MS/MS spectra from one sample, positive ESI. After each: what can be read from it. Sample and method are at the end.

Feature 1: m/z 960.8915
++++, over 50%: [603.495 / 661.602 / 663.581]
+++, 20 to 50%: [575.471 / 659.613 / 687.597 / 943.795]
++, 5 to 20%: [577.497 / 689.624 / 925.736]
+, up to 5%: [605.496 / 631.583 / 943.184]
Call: Tentative composition C61H118NO6+. Some main peaks are unassigned, so the spectrum may be mixed. Retention 29.5 min.

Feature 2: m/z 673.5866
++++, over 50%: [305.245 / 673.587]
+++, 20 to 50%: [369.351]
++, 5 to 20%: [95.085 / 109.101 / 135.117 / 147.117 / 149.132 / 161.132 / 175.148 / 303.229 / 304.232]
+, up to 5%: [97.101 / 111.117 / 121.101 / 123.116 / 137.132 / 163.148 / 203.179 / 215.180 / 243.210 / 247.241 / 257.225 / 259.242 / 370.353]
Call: Tentatively the lipid CE 18:1 (C45H78O2, [M+Na]+). (p = 0.51). Retention 29.1 min.
Fragment ions: 95.085 C7H11+; 109.101 C8H13+; 123.116 C9H15+; 135.117 C10H15+; 147.117 C11H15+; 149.132 C11H17+; 161.132 C12H17+; 175.148 C13H19+; 303.229 C18H32NaO2+; 305.245 C18H34NaO2+; 369.351 C27H45+; 673.587 C45H78NaO2+ (precursor)

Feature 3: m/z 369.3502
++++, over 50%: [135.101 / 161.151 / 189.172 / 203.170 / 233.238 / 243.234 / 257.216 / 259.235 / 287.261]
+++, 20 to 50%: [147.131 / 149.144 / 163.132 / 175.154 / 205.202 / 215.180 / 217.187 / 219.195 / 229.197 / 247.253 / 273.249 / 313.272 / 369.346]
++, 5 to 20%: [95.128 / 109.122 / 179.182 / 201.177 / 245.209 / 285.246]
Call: Tentative composition C27H45+. A better scan would help confirm this. Some main peaks are unassigned, so the spectrum may be mixed. Retention 29.5 min.

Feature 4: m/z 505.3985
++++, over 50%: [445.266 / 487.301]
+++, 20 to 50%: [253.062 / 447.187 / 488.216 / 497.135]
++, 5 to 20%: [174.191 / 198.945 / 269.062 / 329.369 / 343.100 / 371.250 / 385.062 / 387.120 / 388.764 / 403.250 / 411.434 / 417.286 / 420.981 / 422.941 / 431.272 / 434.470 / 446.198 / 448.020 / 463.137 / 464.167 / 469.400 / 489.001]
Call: Tentative composition C30H53N2O4+. A better scan would help confirm this. Retention 29.7 min.

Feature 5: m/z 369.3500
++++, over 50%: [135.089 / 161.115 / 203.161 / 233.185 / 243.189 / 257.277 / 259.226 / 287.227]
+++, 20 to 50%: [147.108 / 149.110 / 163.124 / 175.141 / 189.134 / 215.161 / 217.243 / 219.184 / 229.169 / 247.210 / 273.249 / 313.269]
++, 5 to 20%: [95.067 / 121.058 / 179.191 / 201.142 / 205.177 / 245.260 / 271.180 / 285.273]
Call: Tentative composition C27H45+. A better scan would help confirm this. Some main peaks are unassigned, so the spectrum may be mixed. Retention 29.7 min.

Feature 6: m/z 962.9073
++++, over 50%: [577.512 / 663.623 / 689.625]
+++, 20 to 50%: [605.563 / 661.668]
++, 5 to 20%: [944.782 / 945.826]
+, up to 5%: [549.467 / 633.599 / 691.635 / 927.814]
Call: Composition C61H120NO6+; not identified further. Retention 29.9 min.

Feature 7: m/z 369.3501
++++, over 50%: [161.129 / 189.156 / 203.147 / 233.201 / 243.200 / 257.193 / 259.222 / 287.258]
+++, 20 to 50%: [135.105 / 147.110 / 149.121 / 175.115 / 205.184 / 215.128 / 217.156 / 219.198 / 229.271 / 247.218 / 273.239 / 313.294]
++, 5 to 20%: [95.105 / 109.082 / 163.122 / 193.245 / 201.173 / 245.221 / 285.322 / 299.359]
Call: Tentative composition C27H45+. A better scan would help confirm this. Some main peaks are unassigned, so the spectrum may be mixed. Retention 29.2 min.

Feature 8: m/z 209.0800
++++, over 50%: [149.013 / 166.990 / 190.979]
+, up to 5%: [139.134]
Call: Composition C11H13O4+; not identified further. A better scan would help confirm this. Some main peaks are unassigned, so the spectrum may be mixed. Retention 29.3 min.

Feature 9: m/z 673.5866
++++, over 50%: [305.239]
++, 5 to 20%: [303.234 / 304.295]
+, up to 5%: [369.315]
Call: Tentative composition C45H78NaO2+. A better scan would help confirm this. Some main peaks are unassigned, so the spectrum may be mixed. Retention 29.1 min.

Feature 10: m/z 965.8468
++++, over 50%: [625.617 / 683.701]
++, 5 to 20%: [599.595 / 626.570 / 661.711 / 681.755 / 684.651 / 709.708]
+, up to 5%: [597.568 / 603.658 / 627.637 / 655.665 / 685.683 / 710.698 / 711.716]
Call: Tentative composition C61H114NaO6+. Retention 29.4 min.
Fragment ions: 599.595 C38H79O4+; 627.637 C42H84NaO+; 683.701 C46H92NaO+; 709.708 C46H93O4+

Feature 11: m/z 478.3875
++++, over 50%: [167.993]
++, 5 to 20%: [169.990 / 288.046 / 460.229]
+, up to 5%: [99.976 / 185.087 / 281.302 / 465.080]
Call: Tentative composition C29H52NO4+. A better scan would help confirm this. Some main peaks are unassigned, so the spectrum may be mixed. Retention 29.3 min.

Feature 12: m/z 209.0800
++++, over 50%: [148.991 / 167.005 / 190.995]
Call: Tentative composition C11H13O4+. Some main peaks are unassigned, so the spectrum may be mixed. Retention 29.6 min.

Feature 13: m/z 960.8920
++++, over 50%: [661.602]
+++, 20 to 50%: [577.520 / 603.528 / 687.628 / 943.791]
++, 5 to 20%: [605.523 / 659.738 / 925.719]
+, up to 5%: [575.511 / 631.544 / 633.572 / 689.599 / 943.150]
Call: Tentative composition C61H118NO6+. A better scan would help confirm this. Retention 29.3 min.

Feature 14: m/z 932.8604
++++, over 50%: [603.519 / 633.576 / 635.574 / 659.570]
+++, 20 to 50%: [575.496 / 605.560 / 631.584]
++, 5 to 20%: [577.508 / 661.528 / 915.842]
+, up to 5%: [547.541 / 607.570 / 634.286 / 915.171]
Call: Composition C59H114NO6+; not identified further. Retention 29.1 min.

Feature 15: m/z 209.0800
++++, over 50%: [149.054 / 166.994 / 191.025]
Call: Tentative composition C11H13O4+. Some main peaks are unassigned, so the spectrum may be mixed. Retention 29.7 min.

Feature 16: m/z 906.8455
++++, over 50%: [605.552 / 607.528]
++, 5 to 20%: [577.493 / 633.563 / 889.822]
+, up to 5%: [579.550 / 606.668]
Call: Tentative composition C57H112NO6+. A better scan would help confirm this. Retention 29.1 min.

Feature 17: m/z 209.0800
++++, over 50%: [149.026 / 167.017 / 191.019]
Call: Tentative composition C11H13O4+. Some main peaks are unassigned, so the spectrum may be mixed. Retention 29.1 min.

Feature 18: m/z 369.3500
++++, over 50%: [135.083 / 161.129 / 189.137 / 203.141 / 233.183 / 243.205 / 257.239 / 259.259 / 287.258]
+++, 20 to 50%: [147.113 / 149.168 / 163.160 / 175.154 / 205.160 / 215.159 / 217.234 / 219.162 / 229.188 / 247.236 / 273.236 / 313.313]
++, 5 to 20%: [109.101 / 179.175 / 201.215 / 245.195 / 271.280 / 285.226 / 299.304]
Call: Tentative composition C27H45+. A better scan would help confirm this. Some main peaks are unassigned, so the spectrum may be mixed. Retention 29.6 min.

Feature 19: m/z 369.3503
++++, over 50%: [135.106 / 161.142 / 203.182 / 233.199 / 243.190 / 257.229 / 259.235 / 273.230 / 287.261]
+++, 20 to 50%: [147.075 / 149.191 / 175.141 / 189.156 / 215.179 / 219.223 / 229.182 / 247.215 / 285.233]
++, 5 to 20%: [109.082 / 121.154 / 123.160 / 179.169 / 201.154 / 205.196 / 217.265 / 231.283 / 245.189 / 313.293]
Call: Tentative composition C27H45+. A better scan would help confirm this. Some main peaks are unassigned, so the spectrum may be mixed. Retention 29.1 min.

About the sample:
Mass spectrometer: LTQ Velos ETD
Sample: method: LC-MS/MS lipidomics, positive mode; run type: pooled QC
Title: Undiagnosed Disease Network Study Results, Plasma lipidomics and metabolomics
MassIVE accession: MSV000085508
